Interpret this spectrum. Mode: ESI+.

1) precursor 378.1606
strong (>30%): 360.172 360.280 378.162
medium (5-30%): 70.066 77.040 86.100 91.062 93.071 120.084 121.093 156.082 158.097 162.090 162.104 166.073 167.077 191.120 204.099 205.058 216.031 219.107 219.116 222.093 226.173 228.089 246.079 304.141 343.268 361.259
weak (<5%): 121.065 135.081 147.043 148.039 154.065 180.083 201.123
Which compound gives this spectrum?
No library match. No formula scored well. Low-mass fragments fit 158.097 C11H12N+, 156.082 C11H10N+, 93.071 C7H9+, 70.066 C4H8N+. Possible markers: 70.066 (proline immonium). Observed at 913 s.

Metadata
Source given for the study: vinegar
Instrument: Agilent 5977B,  TripleTOF5600
Sample metadata: material: commercial vinegar
Data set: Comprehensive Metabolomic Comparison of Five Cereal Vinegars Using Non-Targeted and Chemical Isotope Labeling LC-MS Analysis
Keywords: GC-MS, LC-MS
